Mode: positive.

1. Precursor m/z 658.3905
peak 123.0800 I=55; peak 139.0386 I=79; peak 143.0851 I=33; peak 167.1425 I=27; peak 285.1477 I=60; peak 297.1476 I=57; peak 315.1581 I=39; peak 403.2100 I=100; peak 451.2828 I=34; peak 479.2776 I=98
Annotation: Small ions: 167.1425 C11H19O+, 143.0851 C11H11+, 139.0386 C7H7O3+, 123.0800 C8H11O+. tR 317 s.

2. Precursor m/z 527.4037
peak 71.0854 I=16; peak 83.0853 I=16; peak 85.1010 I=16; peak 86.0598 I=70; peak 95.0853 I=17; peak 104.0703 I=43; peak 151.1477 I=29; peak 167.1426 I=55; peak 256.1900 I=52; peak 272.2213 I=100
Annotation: Tentative composition C29H55N2O6+. Another ion of the same compound would help confirm this. (p = 0.79). tR 318 s.
Assigned peaks: 272.2213 C15H30NO3+; 256.1900 C14H26NO3+; 167.1426 C11H19O+; 151.1477 C11H19+; 104.0703 C4H10NO2+; 95.0853 C7H11+; 86.0598 C4H8NO+; 85.1010 C6H13+; 83.0853 C6H11+; 71.0854 C5H11+

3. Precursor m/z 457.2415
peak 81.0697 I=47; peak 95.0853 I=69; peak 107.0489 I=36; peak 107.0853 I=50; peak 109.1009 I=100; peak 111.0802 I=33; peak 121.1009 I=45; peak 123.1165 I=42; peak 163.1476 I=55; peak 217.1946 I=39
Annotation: Tentative composition C23H37O9+. (p = 0.78). tR 320 s.
Assigned peaks: 217.1946 C16H25+; 163.1476 C12H19+; 111.0802 C7H11O+; 109.1009 C8H13+; 107.0853 C8H11+; 107.0489 C7H7O+; 95.0853 C7H11+; 81.0697 C6H9+

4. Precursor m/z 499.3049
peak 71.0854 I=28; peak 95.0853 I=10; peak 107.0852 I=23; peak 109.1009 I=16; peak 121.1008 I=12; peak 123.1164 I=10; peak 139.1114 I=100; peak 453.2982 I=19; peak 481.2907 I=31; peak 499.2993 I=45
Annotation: Ion C30H43O6+, likely [M+H]+ of C30H42O6; structure open. This scan alone may not settle the call. (p = 0.70). tR 321 s.
Ranked candidates for C30H42O6 [M+H]+: Cucurbitacin S, CC1C(=O)CC(C(C)(C)O)OC2CC3(C)C4CC=C5C(C=C(O)C(=O)C5(C)C)C4(C)C(=O)CC3(C)C21: 0.35; CC(C)C1=CC(=O)C(C)(C2C(O)CC3(C)C4C(=O)C=C5C(CCC(O)C5(C)C)C4(C)C(=O)CC23C)O1: 0.04; C=C(C)C=CC(=O)C(C)(O)C1C(O)CC2(C)C3CC=C4C(CC(=O)C(O)C4(C)C)C3(C)C(=O)CC12C: 0.04; none of these: 0.57
Assigned peaks: 499.2993 precursor; 453.2982 C29H41O4+ (CH2O2 lost); 139.1114 C9H15O+; 109.1009 C8H13+; 107.0852 C8H11+; 95.0853 C7H11+; 71.0854 C5H11+

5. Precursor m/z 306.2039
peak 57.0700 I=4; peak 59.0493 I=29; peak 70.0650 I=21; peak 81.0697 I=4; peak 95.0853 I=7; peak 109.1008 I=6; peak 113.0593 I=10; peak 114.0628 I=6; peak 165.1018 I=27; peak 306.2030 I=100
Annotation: Tentative composition C16H29NNaO3+. Another ion of the same compound would help confirm this. (p = 0.62). tR 322 s.
Assigned peaks: 306.2030 precursor; 113.0593 C6H9O2+; 109.1008 C8H13+; 95.0853 C7H11+; 81.0697 C6H9+; 70.0650 C4H8N+; 59.0493 C3H7O+; 57.0700 C4H9+

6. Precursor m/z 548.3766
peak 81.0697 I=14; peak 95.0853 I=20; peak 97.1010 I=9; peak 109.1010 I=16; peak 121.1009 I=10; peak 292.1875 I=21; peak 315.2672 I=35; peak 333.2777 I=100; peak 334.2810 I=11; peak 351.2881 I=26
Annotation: Ion C28H54NO9+, likely [M+NH4]+ of C28H50O9; structure open. Some main peaks are unassigned, so the spectrum may be mixed. tR 322 s.

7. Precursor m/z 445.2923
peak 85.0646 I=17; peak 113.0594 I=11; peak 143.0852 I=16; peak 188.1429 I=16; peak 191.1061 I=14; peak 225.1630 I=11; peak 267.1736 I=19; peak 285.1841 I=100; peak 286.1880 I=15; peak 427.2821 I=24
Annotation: Ion C27H41O5+, likely [M+H]+ of C27H40O5; structure open. (p = 0.81). tR 323 s.
Assigned peaks: 427.2821 C27H39O4+ (H2O lost); 285.1841 C19H25O2+; 267.1736 C19H23O+; 225.1630 C17H21+; 191.1061 C12H15O2+; 143.0852 C11H11+; 113.0594 C6H9O2+; 85.0646 C5H9O+

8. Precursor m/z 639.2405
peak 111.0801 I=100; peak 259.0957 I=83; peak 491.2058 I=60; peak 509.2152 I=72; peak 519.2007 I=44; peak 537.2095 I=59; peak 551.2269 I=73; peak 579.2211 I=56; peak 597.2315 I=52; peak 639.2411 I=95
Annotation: [M+H]+ of C34H38O12; a weak lead is CC(=O)OC1(C)C(=O)C2=COC3(C=C2C(=C2C(=O)C(C)(OC(C)=O)C(=O)C4=COC5(CCCC(C)O5)CC42)C1=O)CCCC(C)O3 or something close to it. (p = 0.62). tR 323 s.
Ranked candidates for C34H38O12 [M+H]+: CC(=O)OC1(C)C(=O)C2=COC3(C=C2C(=C2C(=O)C(C)(OC(C)=O)C(=O)C4=COC5(CCCC(C)O5)CC42)C1=O)CCCC(C)O3: 0.34; Cochliodone H, CC(=O)OC1(C)C(=O)C2=COC(CCCC(C)O)=CC2=C(C2=C3CC4(CCCC(C)O4)OC=C3C(=O)C(C)(OC(C)=O)C2=O)C1=O: 0.05; Cochliodone E, CC(=O)OC1(C)C(=O)C2=COC(CCCC(C)O)=CC2=C(C2=C3C=C(CCCC(C)O)OC=C3C(=O)C(C)(OC(C)=O)C2=O)C1=O: 0.03; none of these: 0.58
Assigned peaks: 639.2411 precursor; 597.2315 C32H37O11+ (C2H2O lost); 579.2211 C32H35O10+ (C2H4O2 lost); 551.2269 C31H35O9+ (C3H4O3 lost); 537.2095 C30H33O9+; 519.2007 C30H31O8+; 509.2152 C29H33O8+; 491.2058 C29H31O7+; 259.0957 C15H15O4+; 111.0801 C7H11O+

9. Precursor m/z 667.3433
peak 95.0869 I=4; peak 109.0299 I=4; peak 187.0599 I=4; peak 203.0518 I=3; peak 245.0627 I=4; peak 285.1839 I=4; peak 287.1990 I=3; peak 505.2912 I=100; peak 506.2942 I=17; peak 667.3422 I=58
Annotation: The ion is C36H52NaO10+. This scan alone may not settle the call. (p = 0.91). tR 323 s.
Assigned peaks: 667.3422 precursor; 505.2912 C30H42NaO5+; 187.0599 C8H11O5+

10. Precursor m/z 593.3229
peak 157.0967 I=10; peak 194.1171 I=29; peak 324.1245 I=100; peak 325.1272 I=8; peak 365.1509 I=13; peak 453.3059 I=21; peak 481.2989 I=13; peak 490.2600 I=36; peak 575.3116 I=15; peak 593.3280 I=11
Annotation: Mass differences fit H2O to 575.3116. Small ions: 157.0967 C7H13N2O2+. tR 324 s.

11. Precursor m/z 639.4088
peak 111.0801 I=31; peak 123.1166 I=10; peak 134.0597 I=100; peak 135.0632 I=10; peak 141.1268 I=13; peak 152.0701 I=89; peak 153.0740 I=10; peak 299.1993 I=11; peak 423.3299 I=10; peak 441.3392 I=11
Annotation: Small ions: 152.0701 C8H10NO2+, 141.1268 C9H17O+, 111.0801 C7H11O+. tR 326 s.

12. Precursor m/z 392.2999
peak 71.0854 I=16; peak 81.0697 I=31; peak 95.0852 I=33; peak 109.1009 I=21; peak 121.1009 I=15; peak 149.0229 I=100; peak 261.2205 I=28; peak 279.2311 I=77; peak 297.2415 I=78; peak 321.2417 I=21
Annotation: Ion C20H42NO6+, likely [M+NH4]+ of C20H38O6; structure open. This scan alone may not settle the call. (p = 0.91). tR 327 s.
Assigned peaks: 321.2417 C20H33O3+ (H9NO3 lost); 297.2415 C18H33O3+ (C2H9NO3 lost); 279.2311 C18H31O2+; 261.2205 C18H29O+; 109.1009 C8H13+; 95.0852 C7H11+; 81.0697 C6H9+; 71.0854 C5H11+

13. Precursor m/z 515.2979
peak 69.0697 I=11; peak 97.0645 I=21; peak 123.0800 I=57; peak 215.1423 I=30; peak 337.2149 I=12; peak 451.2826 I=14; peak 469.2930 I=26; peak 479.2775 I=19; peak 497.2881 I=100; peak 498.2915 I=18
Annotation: [M+H]+ of C30H42O7; a weak lead is Cucurbitacin I, CC(C)(O)C=CC(=O)C(C)(O)C1C(O)CC2(C)C3CC=C4C(C=C(O)C(=O)C4(C)C)C3(C)C(=O)CC12C or something close to it. (p = 0.69). tR 328 s.
Ranked candidates for C30H42O7 [M+H]+: Cucurbitacin I, CC(C)(O)C=CC(=O)C(C)(O)C1C(O)CC2(C)C3CC=C4C(C=C(O)C(=O)C4(C)C)C3(C)C(=O)CC12C: 0.22; none of these: 0.78
Assigned peaks: 497.2881 C30H41O6+ (H2O lost); 479.2775 C30H39O5+ (2 H2O lost); 469.2930 C29H41O5+ (CH2O2 lost); 451.2826 C29H39O4+ (CH2O2 + H2O lost); 337.2149 C23H29O2+; 215.1423 C15H19O+; 123.0800 C8H11O+; 97.0645 C6H9O+; 69.0697 C5H9+

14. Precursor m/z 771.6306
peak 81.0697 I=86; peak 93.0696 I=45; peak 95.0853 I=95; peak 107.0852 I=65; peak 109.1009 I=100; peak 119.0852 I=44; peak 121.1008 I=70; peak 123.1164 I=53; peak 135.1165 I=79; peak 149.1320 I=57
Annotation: Small ions: 149.1320 C11H17+, 135.1165 C10H15+, 119.0852 C9H11+, 109.1009 C8H13+, 107.0852 C8H11+, 95.0853 C7H11+, 93.0696 C7H9+, 81.0697 C6H9+. tR 328 s.

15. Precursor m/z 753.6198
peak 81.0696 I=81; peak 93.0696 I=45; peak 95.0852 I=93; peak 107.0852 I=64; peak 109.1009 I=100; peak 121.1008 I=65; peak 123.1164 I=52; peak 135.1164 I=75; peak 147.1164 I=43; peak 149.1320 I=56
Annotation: Candidate ion formulas, none certain: C45H85O8+ 0.39. Small ions: 149.1320 C11H17+, 147.1164 C11H15+, 135.1164 C10H15+, 109.1009 C8H13+, 107.0852 C8H11+, 95.0852 C7H11+, 93.0696 C7H9+, 81.0696 C6H9+. tR 328 s.

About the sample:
Source: Alternaria
MS platform: Q Exactive
Preparation in this study: 3 weeks solid Cheerios culture, ethyl acetate extraction, resuspended in 9:1 methanol-water with sulfadimethoxine; Vanquish C18 (Kinetex) reverse phase, Q Exactive Plus, positive ESI.
Time: 3 weeks
Method: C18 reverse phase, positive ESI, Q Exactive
Extract: ethyl acetate
Material: fungal culture extract
Project: Chemical and Genetic Fungal Diversity
Tags: LCMS, ALTERNARIA
